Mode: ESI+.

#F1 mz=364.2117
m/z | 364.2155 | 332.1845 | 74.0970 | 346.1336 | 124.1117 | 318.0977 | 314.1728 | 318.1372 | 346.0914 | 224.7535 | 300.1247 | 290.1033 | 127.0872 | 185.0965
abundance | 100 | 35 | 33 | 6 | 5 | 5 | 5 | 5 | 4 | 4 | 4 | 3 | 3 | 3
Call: Fragments with one fitting formula: 127.0872 C6H11N2O+, 74.0970 C4H12N+. Retention 144 s.

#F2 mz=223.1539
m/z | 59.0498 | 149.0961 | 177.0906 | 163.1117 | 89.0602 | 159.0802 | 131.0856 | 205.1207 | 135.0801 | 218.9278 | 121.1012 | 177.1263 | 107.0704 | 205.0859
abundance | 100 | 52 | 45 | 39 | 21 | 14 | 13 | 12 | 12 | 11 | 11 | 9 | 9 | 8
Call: Likely formula C10H22O5 ([M+H]+, ion C10H23O5+). Retention 145 s.

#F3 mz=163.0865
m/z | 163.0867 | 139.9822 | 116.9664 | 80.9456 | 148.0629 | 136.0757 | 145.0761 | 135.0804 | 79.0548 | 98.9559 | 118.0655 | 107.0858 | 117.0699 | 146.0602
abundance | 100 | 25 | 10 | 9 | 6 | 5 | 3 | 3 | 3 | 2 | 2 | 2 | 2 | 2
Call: Best ion formula, uncertain: C9H11N2O+. Retention 145 s.

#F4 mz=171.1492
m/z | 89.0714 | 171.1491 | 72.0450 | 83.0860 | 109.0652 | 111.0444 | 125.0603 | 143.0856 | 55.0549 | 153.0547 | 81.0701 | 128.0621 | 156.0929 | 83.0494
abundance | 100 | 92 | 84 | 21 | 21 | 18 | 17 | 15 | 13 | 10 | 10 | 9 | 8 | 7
assignment | C3H9N2O+ (C6H10 lost) | C9H19N2O+ (precursor) | C3H6NO+ (C6H13N lost) | C6H11+ (C3H8N2O lost) | - | - | - | - | C4H7+ | - | C6H9+ (C3H10N2O lost) | - | - | C5H7O+ (C4H12N2 lost)
Call: Tentatively 3-Cyclohexyl-1,1-dimethylurea, CN(C)C(=O)NC1CCCCC1 or a related isomer (C9H18N2O, [M+H]+). Retention 145 s.
Structure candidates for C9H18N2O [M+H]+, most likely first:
  3-Cyclohexyl-1,1-dimethylurea, CN(C)C(=O)NC1CCCCC1: 49%
  none of these: 51%

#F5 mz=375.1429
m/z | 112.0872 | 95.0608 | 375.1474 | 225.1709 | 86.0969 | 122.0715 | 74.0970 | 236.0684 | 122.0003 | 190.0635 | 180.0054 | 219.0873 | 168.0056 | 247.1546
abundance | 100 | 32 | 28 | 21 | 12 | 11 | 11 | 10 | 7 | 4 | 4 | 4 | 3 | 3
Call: Fragments with one fitting formula: 122.0715 C6H8N3+, 112.0872 C5H10N3+, 95.0608 C5H7N2+, 86.0969 C5H12N+, 74.0970 C4H12N+. Retention 147 s.

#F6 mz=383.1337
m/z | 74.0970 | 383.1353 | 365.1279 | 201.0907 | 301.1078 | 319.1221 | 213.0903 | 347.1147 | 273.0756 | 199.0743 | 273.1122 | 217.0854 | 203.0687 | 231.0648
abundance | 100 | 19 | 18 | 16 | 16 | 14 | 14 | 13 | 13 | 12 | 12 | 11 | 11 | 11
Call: Composition C18H23O9+; not identified further. A better scan would help confirm this. Retention 147 s.

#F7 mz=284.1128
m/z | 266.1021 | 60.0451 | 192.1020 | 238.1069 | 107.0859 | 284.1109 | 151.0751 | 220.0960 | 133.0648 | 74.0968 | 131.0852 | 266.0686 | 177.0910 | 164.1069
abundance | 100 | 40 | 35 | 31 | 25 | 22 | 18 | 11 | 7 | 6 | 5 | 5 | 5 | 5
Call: Likely formula C13H17NO6 ([M+H]+, ion C13H18NO6+). Retention 148 s.

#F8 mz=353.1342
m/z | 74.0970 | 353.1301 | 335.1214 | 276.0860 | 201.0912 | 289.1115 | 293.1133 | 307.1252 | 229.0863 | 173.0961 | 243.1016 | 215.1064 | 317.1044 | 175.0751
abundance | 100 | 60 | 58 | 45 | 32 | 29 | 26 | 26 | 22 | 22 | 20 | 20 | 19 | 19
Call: Reads as metal adduct ion. Retention 149 s.

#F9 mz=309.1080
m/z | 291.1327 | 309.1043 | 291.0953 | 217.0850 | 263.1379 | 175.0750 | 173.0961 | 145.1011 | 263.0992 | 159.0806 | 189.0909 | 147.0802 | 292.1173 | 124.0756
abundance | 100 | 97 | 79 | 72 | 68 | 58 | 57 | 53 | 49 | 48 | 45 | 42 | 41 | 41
assignment | - | - | - | - | - | - | C12H13O+ | C11H13+ | - | C11H11O+ | C12H13O2+ | C10H11O+ | - | C7H10NO+
Call: Likely formula C14H16N2O6 ([M+H]+, ion C14H17N2O6+). A better scan would help confirm this. Retention 149 s.

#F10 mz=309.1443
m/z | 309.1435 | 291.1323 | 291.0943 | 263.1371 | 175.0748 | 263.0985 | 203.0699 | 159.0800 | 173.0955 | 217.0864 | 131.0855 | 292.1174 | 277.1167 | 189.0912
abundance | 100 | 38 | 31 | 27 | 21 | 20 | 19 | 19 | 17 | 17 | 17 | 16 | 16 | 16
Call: Unknown. Retention 149 s.

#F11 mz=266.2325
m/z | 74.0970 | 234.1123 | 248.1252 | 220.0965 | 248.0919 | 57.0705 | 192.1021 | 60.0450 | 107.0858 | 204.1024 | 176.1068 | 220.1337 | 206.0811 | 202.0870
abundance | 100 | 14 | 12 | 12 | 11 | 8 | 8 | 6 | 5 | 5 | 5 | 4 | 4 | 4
assignment | - | - | - | - | - | C4H9+ | - | - | C8H11+ | - | - | - | - | -
Call: Best ion formula, uncertain: C13H32NO4+. This spectrum alone may not be enough to confirm it. Retention 150 s.

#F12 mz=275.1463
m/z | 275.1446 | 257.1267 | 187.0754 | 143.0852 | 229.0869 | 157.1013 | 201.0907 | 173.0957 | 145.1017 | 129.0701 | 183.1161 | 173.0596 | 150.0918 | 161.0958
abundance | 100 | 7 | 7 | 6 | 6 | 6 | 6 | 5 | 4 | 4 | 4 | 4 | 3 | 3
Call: Reads as calcium adduct ion (CaC11H27N2OS+). Retention 151 s.

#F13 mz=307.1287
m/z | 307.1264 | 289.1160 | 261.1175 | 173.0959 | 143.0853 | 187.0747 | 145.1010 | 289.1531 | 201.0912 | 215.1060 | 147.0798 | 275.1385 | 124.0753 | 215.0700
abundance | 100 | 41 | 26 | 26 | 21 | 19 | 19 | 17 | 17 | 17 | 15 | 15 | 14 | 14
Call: Not annotated. Retention 152 s.

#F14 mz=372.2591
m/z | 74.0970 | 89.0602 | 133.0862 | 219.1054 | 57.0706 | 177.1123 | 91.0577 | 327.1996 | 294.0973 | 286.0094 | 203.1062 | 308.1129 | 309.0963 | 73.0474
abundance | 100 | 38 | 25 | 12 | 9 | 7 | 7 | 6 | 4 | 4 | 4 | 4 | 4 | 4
assignment | - | C4H9O2+ | C6H13O3+ | - | C4H9+ | C8H17O4+ | - | - | - | - | - | - | - | -
Call: Best ion formula, uncertain: C16H38NO8+. Retention 152 s.

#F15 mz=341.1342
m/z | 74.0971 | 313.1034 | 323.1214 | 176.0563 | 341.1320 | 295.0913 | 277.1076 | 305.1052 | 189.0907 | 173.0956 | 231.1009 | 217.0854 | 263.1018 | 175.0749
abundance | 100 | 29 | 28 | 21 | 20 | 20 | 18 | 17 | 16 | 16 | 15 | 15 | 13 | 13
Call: Reads as calcium adduct ion (CaC9H25N4O7+). Retention 152 s.

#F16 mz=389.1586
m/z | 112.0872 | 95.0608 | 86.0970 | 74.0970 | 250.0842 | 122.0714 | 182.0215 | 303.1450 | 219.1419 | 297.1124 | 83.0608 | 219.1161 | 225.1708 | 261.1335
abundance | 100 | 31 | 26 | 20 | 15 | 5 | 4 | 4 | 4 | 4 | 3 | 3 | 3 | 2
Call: Fragments with one fitting formula: 112.0872 C5H10N3+, 95.0608 C5H7N2+, 86.0970 C5H12N+, 74.0970 C4H12N+. Commonly read as 86.0970 (leucine or isoleucine immonium), though other structures fit. Retention 153 s.

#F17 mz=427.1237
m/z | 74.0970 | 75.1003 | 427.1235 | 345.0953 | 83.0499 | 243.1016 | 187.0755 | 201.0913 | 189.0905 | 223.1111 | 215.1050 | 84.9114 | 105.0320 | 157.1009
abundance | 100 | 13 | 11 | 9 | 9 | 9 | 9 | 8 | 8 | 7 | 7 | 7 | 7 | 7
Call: Fragments with one fitting formula: 83.0499 C5H7O+, 74.0970 C4H12N+. Retention 153 s.

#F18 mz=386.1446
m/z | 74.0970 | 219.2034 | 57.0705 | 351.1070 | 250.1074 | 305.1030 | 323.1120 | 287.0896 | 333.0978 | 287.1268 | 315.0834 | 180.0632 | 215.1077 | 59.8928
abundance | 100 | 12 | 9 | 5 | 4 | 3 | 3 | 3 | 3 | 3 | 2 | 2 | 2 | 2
assignment | - | - | C4H9+ | - | C13H16NO4+ | - | - | - | - | - | - | - | - | -
Call: Best ion formula, uncertain: C17H24NO9+. A better scan would help confirm this. Retention 153 s.

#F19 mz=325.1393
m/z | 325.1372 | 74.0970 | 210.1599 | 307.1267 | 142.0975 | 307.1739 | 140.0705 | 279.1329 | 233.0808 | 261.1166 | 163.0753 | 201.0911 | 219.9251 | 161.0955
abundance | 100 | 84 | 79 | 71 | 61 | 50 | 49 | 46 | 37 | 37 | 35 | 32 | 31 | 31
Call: Fragments with one fitting formula: 142.0975 C6H12N3O+, 74.0970 C4H12N+. Retention 154 s.

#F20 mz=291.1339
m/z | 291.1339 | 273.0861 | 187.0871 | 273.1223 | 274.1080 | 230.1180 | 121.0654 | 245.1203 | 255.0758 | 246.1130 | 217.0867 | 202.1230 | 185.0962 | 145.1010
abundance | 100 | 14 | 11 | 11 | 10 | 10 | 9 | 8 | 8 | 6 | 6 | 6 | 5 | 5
assignment | C15H19N2O4+ (precursor) | - | C11H11N2O+ | - | C15H16NO4+ (NH3 lost) | C14H16NO2+ (CH3NO2 lost) | C8H9O+ | - | - | C14H16NO3+ (CH3NO lost) | C13H13O3+ (C2H6N2O lost) | C13H16NO+ (C2H3NO3 lost) | C13H13O+ | C11H13+
Call: Best ion formula, uncertain: C15H19N2O4+. A better scan would help confirm this. Retention 154 s.

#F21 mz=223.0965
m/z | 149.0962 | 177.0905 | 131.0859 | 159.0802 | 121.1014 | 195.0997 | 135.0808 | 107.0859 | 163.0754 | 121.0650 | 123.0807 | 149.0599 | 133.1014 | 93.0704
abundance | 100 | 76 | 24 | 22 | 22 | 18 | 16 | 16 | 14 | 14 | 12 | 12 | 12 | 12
assignment | C10H13O+ (C2H2O3 lost) | - | C10H11+ (C2H4O4 lost) | C11H11O+ (CH2O2 + H2O lost) | C9H13+ | - | C9H11O+ (C3H4O3 lost) | C8H11+ | C10H11O2+ (C2H4O2 lost) | C8H9O+ | C8H11O+ | C9H9O2+ (C3H6O2 lost) | C10H13+ (C2H2O4 lost) | C7H9+
Call: Likely formula C12H14O4 ([M+H]+, ion C12H15O4+). Retention 157 s.

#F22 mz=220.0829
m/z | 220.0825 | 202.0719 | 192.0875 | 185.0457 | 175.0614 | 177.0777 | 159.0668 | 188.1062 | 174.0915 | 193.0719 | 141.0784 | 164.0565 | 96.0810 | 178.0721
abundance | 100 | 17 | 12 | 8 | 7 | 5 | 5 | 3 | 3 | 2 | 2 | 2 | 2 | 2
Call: Likely formula C9H9N5O2 ([M+H]+, ion C9H10N5O2+). Retention 157 s.

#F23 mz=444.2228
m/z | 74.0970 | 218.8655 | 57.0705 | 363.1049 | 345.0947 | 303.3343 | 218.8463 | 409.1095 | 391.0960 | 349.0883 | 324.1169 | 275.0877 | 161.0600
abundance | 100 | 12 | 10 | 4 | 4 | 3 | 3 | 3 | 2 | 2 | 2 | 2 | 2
assignment | - | - | C4H9+ | - | - | - | - | - | - | - | - | - | -
Call: Best ion formula, uncertain: C21H34NO9+. This spectrum alone may not be enough to confirm it. Retention 157 s.

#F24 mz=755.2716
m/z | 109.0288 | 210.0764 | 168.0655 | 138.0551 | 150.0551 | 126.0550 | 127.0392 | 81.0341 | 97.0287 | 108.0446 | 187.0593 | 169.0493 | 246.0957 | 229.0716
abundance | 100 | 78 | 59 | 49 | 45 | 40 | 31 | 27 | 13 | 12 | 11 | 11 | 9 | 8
assignment | C6H5O2+ | C10H12NO4+ | C8H10NO3+ | C7H8NO2+ | C8H8NO2+ | C6H8NO2+ | C6H7O3+ | C5H5O+ | C5H5O2+ | C6H6NO+ | - | C8H9O4+ | - | C10H13O6+
Call: Best ion formula, uncertain: C30H47N2O20+. Retention 160 s.

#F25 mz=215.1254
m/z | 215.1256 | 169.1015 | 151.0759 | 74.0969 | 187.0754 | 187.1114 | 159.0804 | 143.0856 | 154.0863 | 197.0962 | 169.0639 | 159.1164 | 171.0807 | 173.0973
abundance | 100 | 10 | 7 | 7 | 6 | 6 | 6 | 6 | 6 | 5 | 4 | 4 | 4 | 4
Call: Composition C9H20NaO4+; not identified further. This ion alone may not settle the call. Retention 161 s.

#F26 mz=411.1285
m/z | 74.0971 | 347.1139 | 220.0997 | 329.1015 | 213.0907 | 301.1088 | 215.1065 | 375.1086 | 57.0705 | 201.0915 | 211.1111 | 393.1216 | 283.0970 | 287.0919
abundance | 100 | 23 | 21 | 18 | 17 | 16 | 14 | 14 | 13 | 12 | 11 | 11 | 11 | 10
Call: Best ion formula, uncertain: C19H23O10+. Retention 161 s.

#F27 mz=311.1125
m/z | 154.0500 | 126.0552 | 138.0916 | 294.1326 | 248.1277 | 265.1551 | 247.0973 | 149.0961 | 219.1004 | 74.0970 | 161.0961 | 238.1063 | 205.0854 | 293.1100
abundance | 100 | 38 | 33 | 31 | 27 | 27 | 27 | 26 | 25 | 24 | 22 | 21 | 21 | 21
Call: Likely formula C15H18O7 ([M+H]+, ion C15H19O7+). Retention 162 s.

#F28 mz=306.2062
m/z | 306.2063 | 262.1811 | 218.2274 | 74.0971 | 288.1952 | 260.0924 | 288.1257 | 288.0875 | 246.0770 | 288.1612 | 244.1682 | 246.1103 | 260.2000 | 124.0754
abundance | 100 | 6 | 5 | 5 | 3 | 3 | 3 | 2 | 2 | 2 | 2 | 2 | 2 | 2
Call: Composition C18H28NO3+; not identified further. Retention 163 s.

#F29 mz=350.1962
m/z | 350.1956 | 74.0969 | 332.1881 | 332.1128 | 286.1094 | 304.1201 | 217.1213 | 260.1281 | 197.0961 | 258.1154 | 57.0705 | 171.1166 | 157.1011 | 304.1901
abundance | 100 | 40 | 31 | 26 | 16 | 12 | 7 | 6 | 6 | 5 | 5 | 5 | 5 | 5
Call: Best ion formula, uncertain: C19H28NO5+. Retention 164 s.

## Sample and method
Source given for the study: environmental samples
MS platform: Q Exactive
Preparation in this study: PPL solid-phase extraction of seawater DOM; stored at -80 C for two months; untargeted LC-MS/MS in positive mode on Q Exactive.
Method: LC-MS/MS positive mode, Q Exactive
Setting: CTD cast seawater
Material: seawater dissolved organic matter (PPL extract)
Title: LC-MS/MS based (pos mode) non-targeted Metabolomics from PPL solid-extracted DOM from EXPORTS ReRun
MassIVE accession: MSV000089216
